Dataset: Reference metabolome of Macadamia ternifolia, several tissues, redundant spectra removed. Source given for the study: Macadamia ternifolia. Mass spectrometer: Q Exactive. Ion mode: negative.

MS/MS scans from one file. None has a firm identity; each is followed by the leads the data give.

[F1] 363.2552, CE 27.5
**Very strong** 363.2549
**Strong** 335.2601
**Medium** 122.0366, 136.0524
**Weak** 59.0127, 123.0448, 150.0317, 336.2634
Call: Mass differences fit CO to 335.2601. Low-mass fragments fit 122.0366 C5H4N3O-.

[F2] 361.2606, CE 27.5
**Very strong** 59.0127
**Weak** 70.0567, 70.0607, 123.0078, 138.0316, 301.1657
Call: Ranked ion formulas (unconfirmed): C20H33N4O2- 0.34.

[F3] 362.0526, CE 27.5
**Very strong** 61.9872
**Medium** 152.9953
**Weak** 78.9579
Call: Reads as inorganic or metal-containing ion.

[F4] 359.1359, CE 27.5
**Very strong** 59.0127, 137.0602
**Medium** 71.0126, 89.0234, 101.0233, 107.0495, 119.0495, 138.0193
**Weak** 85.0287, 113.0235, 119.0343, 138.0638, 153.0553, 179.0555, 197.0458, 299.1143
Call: Ranked ion formulas (unconfirmed): C17H19N4O5- 0.19.

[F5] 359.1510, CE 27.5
**Very strong** 223.0979 [C12H15O4-]
**Strong** 180.0790 [C10H12O3-•]
**Medium** 135.0446 [C8H7O2-], 179.0712 [C10H11O3-], 208.0742 [C11H12O4-•], 359.1509 [C20H23O6- (precursor)]
**Weak** 149.0603 [C9H9O2-], 150.0318, 165.0554, 181.0823, 194.0583, 194.0949, 195.1028 [C11H15O3-], 224.1015, 226.0850, 331.1561 [C19H23O5-], 344.0533
Call: Tentatively Dihydrodehydrodiconiferyl alcohol, COc1cc(C2Oc3c(OC)cc(CCCO)cc3C2CO)ccc1O or a related isomer (C20H24O6, [M-H]-).
Candidates for C20H24O6 [M-H]-, with the chance of each: 0.18 Dihydrodehydrodiconiferyl alcohol, COc1cc(C2Oc3c(OC)cc(CCCO)cc3C2CO)ccc1O | 0.08 COc1cc(O)cc(C2Oc3c(OC)cc(CCCO)cc3C2CO)c1 | 0.74 not listed

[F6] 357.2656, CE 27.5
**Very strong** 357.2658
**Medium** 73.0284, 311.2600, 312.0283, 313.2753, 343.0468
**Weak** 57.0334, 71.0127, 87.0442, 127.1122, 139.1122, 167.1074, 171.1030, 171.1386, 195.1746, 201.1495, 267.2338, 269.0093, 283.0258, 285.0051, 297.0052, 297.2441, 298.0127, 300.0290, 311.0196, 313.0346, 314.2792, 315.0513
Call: Mass differences fit CO2 to 313.2753, CH2O2 to 311.2600, C2H4O2 to 297.2441. Low-mass fragments fit 171.1030 C9H15O3-.

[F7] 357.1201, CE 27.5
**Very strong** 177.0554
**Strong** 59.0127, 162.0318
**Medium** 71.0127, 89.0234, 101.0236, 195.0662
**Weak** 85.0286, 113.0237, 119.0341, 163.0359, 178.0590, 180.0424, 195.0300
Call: Ranked ion formulas (unconfirmed): C17H17N4O5- 0.08.

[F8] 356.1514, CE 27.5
**Very strong** 184.0401 [C11H6NO2-], 356.1513 [C20H22NO5- (precursor)]
**Strong** 313.1327 [C18H19NO4-•], 329.1401 [C19H21O5-]
**Medium** 188.0477 [C11H8O3-•], 198.0555, 311.1298 [C19H19O4-], 312.1263
**Weak** 59.0127, 146.0369, 159.0446 [C10H7O2-], 160.0526, 171.0326, 172.0524, 185.0451, 186.0680, 187.0763 [C12H11O2-], 213.0424, 213.0917 [C14H13O2-], 241.1242 [C16H17O2-], 267.1388 [C18H19O2-], 283.1347 [C18H19O3-], 285.1141 [C17H17O4-], 293.1194, 301.1448 [C18H21O4-], 314.1357, 330.1444, 338.1407 [C20H20NO4-]
Call: Ion formula probably C20H22NO5-.
